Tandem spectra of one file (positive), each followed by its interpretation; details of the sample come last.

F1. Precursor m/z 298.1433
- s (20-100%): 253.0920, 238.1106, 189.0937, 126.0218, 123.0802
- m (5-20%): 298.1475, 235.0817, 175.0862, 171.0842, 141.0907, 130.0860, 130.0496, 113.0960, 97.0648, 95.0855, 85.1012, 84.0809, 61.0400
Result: Small ions: 95.0855 C7H11+, 85.1012 C6H13+, 84.0809 C5H10N+. tR 2.3 min.

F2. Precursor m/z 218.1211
- s (20-100%): 201.0942 [C10H17O2S+ (NH3 lost)], 141.0909 [C8H13O2+ (C2H7NS lost)], 123.0803 [C8H11O+ (C2H9NOS lost)], 95.0855 [C7H11+], 81.0700 [C6H9+]
- m (5-20%): 202.0971, 142.0945, 124.0838, 99.0804 [C6H11O+], 96.0888
- w (0-5%): 177.9670, 158.1538 [C9H20NO+ (COS lost)], 137.0959, 105.0697 [C8H9+], 82.0731, 79.0545, 67.0545, 61.0401
Result: Ion formula probably C10H20NO2S+. Confidence 0.68. tR 2.4 min.

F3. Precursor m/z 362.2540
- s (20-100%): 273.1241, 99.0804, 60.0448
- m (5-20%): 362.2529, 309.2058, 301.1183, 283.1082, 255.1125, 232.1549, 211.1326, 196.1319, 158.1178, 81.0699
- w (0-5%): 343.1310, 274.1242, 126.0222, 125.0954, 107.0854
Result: Candidate ion formulas, none certain: C18H36NO6+ (score 0.39, explains 61%). Small ions: 158.1178 C8H16NO2+, 81.0699 C6H9+, 60.0448 C2H6NO+. tR 2.3 min.

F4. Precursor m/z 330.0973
- s (20-100%): 148.0037
- m (5-20%): 330.0987 [C12H21NNaO6S+ precursor], 312.0863 [C12H19NNaO5S+ (H2O lost)], 204.0989 [C10H15NNaO2+], 128.0704 [C6H10NO2+], 116.1068 [C6H14NO+], 85.0285 [C4H5O2+], 84.0806 [C5H10N+], 61.0400
- w (0-5%): 312.1803, 217.1186, 207.1230 [C9H19O5+], 165.1125, 154.0857, 151.0745, 123.1170, 121.1009, 121.0721
Result: Ion C12H21NNaO6S+, likely [M+Na]+ of C12H21NO6S; structure open. Another ion of the same compound would help confirm this. Confidence 0.81. tR 2.1 min.

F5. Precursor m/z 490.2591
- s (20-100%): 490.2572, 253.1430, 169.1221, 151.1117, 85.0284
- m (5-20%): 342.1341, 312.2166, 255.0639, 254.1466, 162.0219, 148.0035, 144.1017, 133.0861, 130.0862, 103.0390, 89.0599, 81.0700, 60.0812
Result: Small ions: 133.0861 C6H13O3+, 103.0390 C4H7O3+, 89.0599 C4H9O2+, 85.0284 C4H5O2+, 81.0700 C6H9+, 60.0812 C3H10N+. Often a marker: 85.0284 (the acylcarnitine marker); isomers are possible. tR 2.2 min.

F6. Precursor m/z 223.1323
- s (20-100%): 179.1065 [C11H15O2+ (C2H4O lost)], 159.9689, 141.9584, 139.0752 [C8H11O2+ (C5H8O lost)], 113.9636
- m (5-20%): 223.1310 [C13H19O3+ precursor], 182.9848, 182.1288, 181.0970, 163.1118 [C11H15O+ (C2H4O2 lost)], 149.0962 [C10H13O+ (C3H6O2 lost)], 140.0787, 131.9738, 123.0802 [C8H11O+], 95.0490 [C6H7O+]
- w (0-5%): 205.1216 [C13H17O2+ (H2O lost)], 121.0647 [C8H9O+], 61.0400
Result: Ion C13H19O3+, likely [M+H]+ of C13H18O3; structure open. Confidence 0.72. tR 2.0 min.

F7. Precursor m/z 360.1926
- s (20-100%): 245.1284 [C14H17N2O2+], 231.0534 [C12H9NO4+•], 217.1345 [C13H17N2O+], 215.1385 [C10H19N2O3+], 213.1231 [C10H17N2O3+], 202.1183 [C8H16N3O3+], 120.0806 [C8H10N+], 116.0702 [C5H10NO2+], 86.0964 [C5H12N+], 70.0654 [C4H8N+]
- m (5-20%): 360.1936 [C19H26N3O4+ precursor], 273.0748, 201.1235 [C9H17N2O3+], 174.0759 [C7H12NO4+], 156.0649 [C7H10NO3+], 148.0035, 128.0702 [C6H10NO2+], 61.0400
Result: Likely Phe-Pro-Pro, NC(Cc1ccccc1)C(=O)N1CCCC1C(=O)N1CCCC1C(=O)O or a close isomer (C19H25N3O4, [M+H]+). Confidence 0.71. tR 2.2 min.
Structure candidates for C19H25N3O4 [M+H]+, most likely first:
- 71% Phe-Pro-Pro, NC(Cc1ccccc1)C(=O)N1CCCC1C(=O)N1CCCC1C(=O)O
- 29% not listed

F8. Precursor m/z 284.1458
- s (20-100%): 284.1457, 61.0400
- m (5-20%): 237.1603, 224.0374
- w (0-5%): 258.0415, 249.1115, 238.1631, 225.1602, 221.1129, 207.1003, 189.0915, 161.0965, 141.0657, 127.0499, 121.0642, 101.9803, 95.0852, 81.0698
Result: Ion formula probably C12H23NNaO5+. Another ion of the same compound would help confirm this. tR 2.2 min.

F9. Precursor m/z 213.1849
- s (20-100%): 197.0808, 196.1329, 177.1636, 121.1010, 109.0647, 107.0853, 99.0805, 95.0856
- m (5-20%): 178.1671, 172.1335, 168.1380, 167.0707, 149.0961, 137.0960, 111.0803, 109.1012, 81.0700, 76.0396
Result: Ion C13H25O2+, likely [M+H]+ of C13H24O2; structure open. Some main peaks are unassigned, so the spectrum may be mixed. tR 2.4 min.

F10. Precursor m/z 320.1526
- s (20-100%): 150.1277 [C10H16N+], 94.0321 [C2H8NOS+], 84.0808 [C5H10N+], 77.0057 [C2H5OS+]
- m (5-20%): 279.1559, 130.0860 [C6H12NO2+], 126.0911 [C7H12NO+], 61.0400
- w (0-5%): 279.2069, 277.1144, 126.0219, 109.1011, 107.0853, 99.0806, 95.0853, 86.0963, 85.0647, 60.0448
Result: Ion formula probably C14H26NO5S+. Confidence 0.51. tR 2.2 min.

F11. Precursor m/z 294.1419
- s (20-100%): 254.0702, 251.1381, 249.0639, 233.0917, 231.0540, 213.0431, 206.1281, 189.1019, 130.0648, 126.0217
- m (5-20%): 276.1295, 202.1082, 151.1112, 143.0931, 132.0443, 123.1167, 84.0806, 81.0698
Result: Small ions: 84.0806 C5H10N+, 81.0698 C6H9+. tR 2.2 min.

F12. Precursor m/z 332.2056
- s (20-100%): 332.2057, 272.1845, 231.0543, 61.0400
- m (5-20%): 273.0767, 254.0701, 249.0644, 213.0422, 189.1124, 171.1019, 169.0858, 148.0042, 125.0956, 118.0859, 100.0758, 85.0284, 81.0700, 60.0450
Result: Ion formula probably C16H30NO6+. The call may need more than this one scan. tR 2.2 min.

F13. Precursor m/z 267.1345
- s (20-100%): 239.9651, 207.1130 [C11H15N2O2+ (C2H4O2 lost)], 165.1024 [C9H13N2O+]
- m (5-20%): 225.1257, 208.1161, 181.1194, 166.1057, 126.0220, 61.0401
- w (0-5%): 250.1083 [C13H16NO4+ (NH3 lost)], 249.1229, 208.0982, 206.0446, 125.0961, 97.1011, 90.0552, 67.0546, 59.0497 [C3H7O+]
Result: Ion C13H19N2O4+, likely [M+H]+ of C13H18N2O4; structure open. Confidence 0.86. tR 2.4 min.

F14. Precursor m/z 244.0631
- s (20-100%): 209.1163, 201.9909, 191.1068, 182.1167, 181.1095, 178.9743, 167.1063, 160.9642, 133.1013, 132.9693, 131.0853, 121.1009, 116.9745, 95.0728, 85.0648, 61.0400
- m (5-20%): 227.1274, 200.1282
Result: Small ions: 121.1009 C9H13+. tR 2.1 min.

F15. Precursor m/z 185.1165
- s (20-100%): 139.1117 [C9H15O+ (CH2O2 lost)], 69.0702 [C5H9+], 61.0401
- m (5-20%): 167.1065 [C10H15O2+ (H2O lost)], 140.1152, 126.0913, 121.1011 [C9H13+ (CH2O2 + H2O lost)], 115.0752 [C6H11O2+ (C4H6O lost)], 97.0646 [C6H9O+ (C4H8O2 lost)], 95.0855 [C7H11+ (C3H6O3 lost)], 93.0701 [C7H9+ (C3H8O3 lost)], 83.0859 [C6H11+], 81.0699 [C6H9+]
- w (0-5%): 133.0495, 125.0960 [C8H13O+ (C2H4O2 lost)], 115.0389 [C5H7O3+ (C5H10 lost)], 97.1014, 70.0734
Result: Ion C10H17O3+, likely [M+H]+ of C10H16O3; structure open. Confidence 0.73. tR 2.3 min.

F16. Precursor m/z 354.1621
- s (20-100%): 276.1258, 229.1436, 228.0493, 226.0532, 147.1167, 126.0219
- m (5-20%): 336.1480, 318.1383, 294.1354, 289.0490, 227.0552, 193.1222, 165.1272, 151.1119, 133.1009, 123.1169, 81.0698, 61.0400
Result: Candidate ion formulas, none certain: C20H21FN3O2+ (score 0.73, explains 73%). The first would be C20H20FN3O2 as [M+H]+. Under C20H21FN3O2+: main product ions: 318.1383 C20H17FN3+, 193.1222 C12H17O2+, 165.1272 C11H17O+, 147.1167 C11H15+, 133.1009 C10H13+, 123.1169 C9H15+, 81.0698 C6H9+. tR 2.1 min.

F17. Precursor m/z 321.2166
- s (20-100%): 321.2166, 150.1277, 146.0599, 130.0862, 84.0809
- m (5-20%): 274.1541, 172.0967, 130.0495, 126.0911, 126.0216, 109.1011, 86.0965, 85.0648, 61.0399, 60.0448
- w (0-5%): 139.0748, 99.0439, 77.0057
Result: Candidate ion formulas, none certain: C18H29N2O3+ (score 0.53, explains 89%). The first would be C18H28N2O3 as [M+H]+. Under C18H29N2O3+: fragments: 172.0967 C8H14NO3+, 150.1277 C10H16N+, 146.0599 C9H8NO+, 139.0748 C8H11O2+, 130.0862 C6H12NO2+, 130.0495 C5H8NO3+, 126.0911 C7H12NO+, 109.1011 C8H13+, 99.0439 C5H7O2+, 86.0965 C5H12N+, 85.0648 C5H9O+, 84.0809 C5H10N+, 60.0448 C2H6NO+. tR 2.2 min.

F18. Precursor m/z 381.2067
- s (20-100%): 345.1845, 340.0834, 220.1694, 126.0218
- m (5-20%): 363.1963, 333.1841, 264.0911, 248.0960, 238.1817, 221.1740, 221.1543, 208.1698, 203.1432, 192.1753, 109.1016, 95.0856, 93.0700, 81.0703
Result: Precursor loses H2O to 363.1963, 2 H2O to 345.1845. Small ions: 109.1016 C8H13+, 95.0856 C7H11+, 93.0700 C7H9+, 81.0703 C6H9+. tR 2.2 min.

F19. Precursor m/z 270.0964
- s (20-100%): 252.1718, 224.0916 [C11H14NO4+ (CH2O2 lost)], 213.0754 [C10H13O5+ (C2H3NO lost)], 195.0652 [C10H11O4+ (C2H5NO2 lost)], 128.0705 [C6H10NO2+], 82.0652 [C5H8N+]
- m (5-20%): 253.1737, 252.0865 [C12H14NO5+ (H2O lost)], 235.1322, 214.0792, 196.1076, 193.1216, 189.1271, 177.0546 [C10H9O3+ (C2H7NO3 lost)], 151.0750 [C9H11O2+], 133.1010 [C10H13+], 125.0230 [C6H5O3+], 61.0399
Result: Ion C12H16NO6+, likely [M+H]+ of C12H15NO6; structure open. Confidence 0.90. tR 2.3 min.

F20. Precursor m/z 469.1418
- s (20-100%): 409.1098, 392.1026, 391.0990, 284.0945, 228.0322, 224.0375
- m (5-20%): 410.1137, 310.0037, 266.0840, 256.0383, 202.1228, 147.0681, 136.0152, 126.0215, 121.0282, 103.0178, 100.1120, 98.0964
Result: Candidate ion formulas, none certain: C24H25N2O6S+ (score 0.09, explains 93%). Small ions: 100.1120 C6H14N+, 98.0964 C6H12N+. tR 2.3 min.

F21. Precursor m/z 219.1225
- s (20-100%): 201.1121 [C10H17O4+ (H2O lost)], 183.1012 [C10H15O3+ (2 H2O lost)], 177.9669, 165.0911 [C10H13O2+ (3 H2O lost)], 137.0960 [C9H13O+ (CH6O4 lost)], 119.0854 [C9H11+], 95.0854 [C7H11+], 61.0400
- m (5-20%): 185.1169, 178.0500, 166.0941, 155.1074 [C9H15O2+ (CH2O2 + H2O lost)], 147.0802 [C10H11O+ (H8O4 lost)], 125.0963 [C8H13O+ (C2H6O4 lost)], 109.1008 [C8H13+], 107.0485 [C7H7O+], 97.1006 [C7H13+], 93.0701 [C7H9+]
Result: Tentatively 4-hydroxydecanedioic acid, O=C(O)CCCCCC(O)CCC(=O)O or a related isomer (C10H18O5, [M+H]+). Confidence 0.66. tR 2.2 min.
Structure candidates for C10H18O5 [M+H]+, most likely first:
- 30% Hydroxysebacic acid, O=C(O)CCCCCCC(O)CC(=O)O
- 5% 4-hydroxydecanedioic acid, O=C(O)CCCCCC(O)CCC(=O)O
- 5% 5-Hydroxysebacate, O=C(O)CCCCC(O)CCCC(=O)O
- 3% 2-Hydroxydecanedioic acid, O=C(O)CCCCCCCC(O)C(=O)O
- 57% not listed

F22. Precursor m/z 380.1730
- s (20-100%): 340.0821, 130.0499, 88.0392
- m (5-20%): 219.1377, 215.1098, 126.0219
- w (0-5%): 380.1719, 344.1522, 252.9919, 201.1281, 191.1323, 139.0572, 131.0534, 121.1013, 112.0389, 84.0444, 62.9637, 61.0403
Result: Small ions: 130.0499 C5H8NO3+, 88.0392 C3H6NO2+. tR 2.4 min.

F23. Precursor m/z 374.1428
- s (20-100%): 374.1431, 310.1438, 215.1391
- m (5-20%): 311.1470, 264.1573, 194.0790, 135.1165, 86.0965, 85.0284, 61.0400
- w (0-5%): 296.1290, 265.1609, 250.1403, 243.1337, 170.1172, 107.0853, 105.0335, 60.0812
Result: Small ions: 135.1165 C10H15+, 86.0965 C5H12N+, 85.0284 C4H5O2+. tR 2.4 min.

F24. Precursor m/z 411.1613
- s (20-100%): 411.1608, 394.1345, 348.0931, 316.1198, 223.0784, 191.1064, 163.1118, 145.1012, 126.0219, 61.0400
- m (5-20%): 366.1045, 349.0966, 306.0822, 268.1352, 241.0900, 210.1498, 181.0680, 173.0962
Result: Candidate ion formulas, none certain: C16H31N2O6S2+ (score 0.35, explains 92%); C19H28ClN4O2S+ (score 0.15, explains 94%). Precursor loses NH3 to 394.1345, C2H7N to 366.1045. Small ions: 145.1012 C11H13+. tR 2.3 min.

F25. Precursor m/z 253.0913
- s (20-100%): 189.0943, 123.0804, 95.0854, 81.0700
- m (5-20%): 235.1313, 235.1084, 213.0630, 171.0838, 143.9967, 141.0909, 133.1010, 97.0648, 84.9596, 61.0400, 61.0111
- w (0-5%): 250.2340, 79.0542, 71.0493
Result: Small ions: 81.0700 C6H9+. tR 2.3 min.

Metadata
Organism or sample type: Rattus norvegicus
Mass spectrometer: Q Exactive
Preparation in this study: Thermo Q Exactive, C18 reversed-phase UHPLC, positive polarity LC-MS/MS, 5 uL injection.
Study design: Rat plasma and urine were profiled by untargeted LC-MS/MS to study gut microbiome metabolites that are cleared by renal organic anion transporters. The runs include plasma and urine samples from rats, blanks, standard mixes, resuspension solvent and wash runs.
Sample metadata: material: urine; method: C18 RP-UHPLC, Q Exactive, positive mode
